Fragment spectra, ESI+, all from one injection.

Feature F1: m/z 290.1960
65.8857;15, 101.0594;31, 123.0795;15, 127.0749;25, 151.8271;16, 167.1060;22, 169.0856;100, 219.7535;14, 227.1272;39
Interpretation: Ion C14H28NO5+, likely [M+NH4]+ of C14H24O5; structure open. Some main peaks are unassigned, so the spectrum may be mixed. The spectrum may be mixed. Eluted at 1.5 min. Energy setting: 30.

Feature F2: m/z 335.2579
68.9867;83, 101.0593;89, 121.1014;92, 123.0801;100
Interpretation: Best ion formula, uncertain: C21H35O3+. The spectrum may be mixed. Eluted at 1.5 min. Energy setting: 30.
Peak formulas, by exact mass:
- 123.0801 = C8H11O+
- 121.1014 = C9H13+
- 101.0593 = C5H9O2+
Structure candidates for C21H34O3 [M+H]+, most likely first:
- [dicyclohexyl(oxolan-2-yl)methyl] 2-methylprop-2-enoate, C=C(C)C(=O)OC(C1CCCCC1)(C1CCCCC1)C1CCCO1 0.18
- Plakortone B, CCC=CC(CC)CC(C)=CC1(CC)CC2(CC)OC(=O)CC2O1 0.03
- none of these 0.79

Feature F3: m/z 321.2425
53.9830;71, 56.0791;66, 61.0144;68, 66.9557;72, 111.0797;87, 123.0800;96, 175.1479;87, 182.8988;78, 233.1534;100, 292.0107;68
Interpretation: Best ion formula, uncertain: C20H33O3+. The spectrum may be mixed. Eluted at 1.5 min. Energy setting: 30.

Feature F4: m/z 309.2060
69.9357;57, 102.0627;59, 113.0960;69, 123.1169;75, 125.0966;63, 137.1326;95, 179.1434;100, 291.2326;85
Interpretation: Best ion formula, uncertain: C18H29O4+. The spectrum may be mixed. Eluted at 1.5 min. Energy setting: 30.
Peak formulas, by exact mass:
- 179.1434 = C12H19O+ (loss of C6H10O3)
- 137.1326 = C10H17+ (loss of C8H12O4)
- 125.0966 = C8H13O+ (loss of C10H16O3)
- 123.1169 = C9H15+ (loss of C9H14O4)
- 113.0960 = C7H13O+ (loss of C11H16O3)

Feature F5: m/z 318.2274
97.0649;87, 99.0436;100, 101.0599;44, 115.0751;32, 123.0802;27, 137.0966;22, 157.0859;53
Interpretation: Best ion formula, uncertain: C16H32NO5+. The spectrum may be mixed. Eluted at 1.5 min. Energy setting: 30.
Peak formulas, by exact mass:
- 157.0859 = C8H13O3+ (loss of C8H19NO2)
- 137.0966 = C9H13O+ (loss of C7H19NO4)
- 123.0802 = C8H11O+ (loss of C8H21NO4)
- 115.0751 = C6H11O2+
- 101.0599 = C5H9O2+
- 99.0436 = C5H7O2+
- 97.0649 = C6H9O+

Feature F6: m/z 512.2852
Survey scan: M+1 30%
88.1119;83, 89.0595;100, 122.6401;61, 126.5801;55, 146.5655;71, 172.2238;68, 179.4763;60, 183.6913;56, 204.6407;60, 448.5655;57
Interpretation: Best ion formula, uncertain: C26H42NO9+. A better scan would help confirm this. Some main peaks are unassigned, so the spectrum may be mixed. Eluted at 1.5 min. Energy setting: 30.

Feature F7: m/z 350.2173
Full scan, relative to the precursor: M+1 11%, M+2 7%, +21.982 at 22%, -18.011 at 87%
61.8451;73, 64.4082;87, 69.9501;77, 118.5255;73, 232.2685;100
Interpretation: Best ion formula, uncertain: C16H32NO7+. This ion alone may not settle the call. Some main peaks are unassigned, so the spectrum may be mixed. Eluted at 1.5 min. Energy setting: 30.

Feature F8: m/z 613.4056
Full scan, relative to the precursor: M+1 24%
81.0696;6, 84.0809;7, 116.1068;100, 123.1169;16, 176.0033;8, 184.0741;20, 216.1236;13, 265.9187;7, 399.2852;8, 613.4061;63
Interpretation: Ion C32H57N2O9+, likely [M+H]+ of C32H56N2O9; structure open. Eluted at 1.6 min. Energy setting: 30.
Peak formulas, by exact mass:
- 613.4061 = precursor
- 399.2852 = C21H39N2O5+
- 216.1236 = C10H18NO4+
- 176.0033 = CH6NO9+
- 123.1169 = C9H15+
- 116.1068 = C6H14NO+
- 84.0809 = C5H10N+
- 81.0696 = C6H9+

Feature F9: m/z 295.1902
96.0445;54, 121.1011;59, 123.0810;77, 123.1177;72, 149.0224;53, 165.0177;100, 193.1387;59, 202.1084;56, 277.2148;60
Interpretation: Ion formula C17H27O4+; adduct and structure open. A better scan would help confirm this. The spectrum may be mixed. Eluted at 1.6 min. Energy setting: 30.

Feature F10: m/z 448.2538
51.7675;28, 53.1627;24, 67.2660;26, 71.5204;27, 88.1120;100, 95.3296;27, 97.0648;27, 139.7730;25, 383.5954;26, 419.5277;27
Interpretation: Best ion formula, uncertain: C21H38NO9+. This ion alone may not settle the call. Some main peaks are unassigned, so the spectrum may be mixed. The spectrum may be mixed. Eluted at 1.6 min. Energy setting: 30.

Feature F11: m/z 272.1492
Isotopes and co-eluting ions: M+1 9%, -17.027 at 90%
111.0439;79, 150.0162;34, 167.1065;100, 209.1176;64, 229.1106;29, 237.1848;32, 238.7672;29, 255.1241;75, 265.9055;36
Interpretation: Ion C13H22NO5+, likely [M+NH4]+ of C13H18O5; structure open. A better scan would help confirm this. Eluted at 1.6 min. Energy setting: 30.
Peak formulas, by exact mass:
- 209.1176 = C12H17O3+ (loss of CH5NO2)
- 167.1065 = C10H15O2+ (loss of C3H7NO3)
- 111.0439 = C6H7O2+ (loss of C7H15NO3)

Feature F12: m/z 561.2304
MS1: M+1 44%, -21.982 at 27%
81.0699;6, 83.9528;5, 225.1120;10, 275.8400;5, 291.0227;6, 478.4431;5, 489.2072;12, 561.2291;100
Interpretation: Best ion formula, uncertain: C27H38NaO11+. This ion alone may not settle the call. Eluted at 1.6 min. Energy setting: 30.

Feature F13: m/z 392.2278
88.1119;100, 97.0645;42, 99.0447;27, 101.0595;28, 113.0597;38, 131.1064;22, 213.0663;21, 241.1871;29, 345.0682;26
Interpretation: Best ion formula, uncertain: C18H34NO8+. A better scan would help confirm this. The spectrum may be mixed. Eluted at 1.6 min. Energy setting: 30.
Peak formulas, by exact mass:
- 131.1064 = C7H15O2+
- 113.0597 = C6H9O2+
- 101.0595 = C5H9O2+
- 99.0447 = C5H7O2+
- 97.0645 = C6H9O+
- 88.1119 = C5H14N+

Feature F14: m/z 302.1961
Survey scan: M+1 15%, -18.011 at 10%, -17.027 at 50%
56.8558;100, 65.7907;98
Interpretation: Best ion formula, uncertain: C15H28NO5+. A better scan would help confirm this. Some main peaks are unassigned, so the spectrum may be mixed. Eluted at 1.6 min. Energy setting: 30.

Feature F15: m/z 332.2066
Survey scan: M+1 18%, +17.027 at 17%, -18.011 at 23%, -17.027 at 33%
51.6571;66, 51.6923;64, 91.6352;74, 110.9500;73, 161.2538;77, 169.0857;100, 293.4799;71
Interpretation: Best ion formula, uncertain: C16H30NO6+. A better scan would help confirm this. Some main peaks are unassigned, so the spectrum may be mixed. Eluted at 1.6 min. Energy setting: 30.

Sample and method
Sample origin: Caenorhabditis elegans
Mass spectrometer: Thermo Orbitrap ID-X Tribrid
Time: day 1 adult
Genotype: osm-8(dr170) mutant
Material: whole worms (day 1 adults)
Method: positive mode lipidomics, C18
Medium: NGM plates with OP50, 51 mM NaCl
This injection: sample source: C.Elegans tissue
Study: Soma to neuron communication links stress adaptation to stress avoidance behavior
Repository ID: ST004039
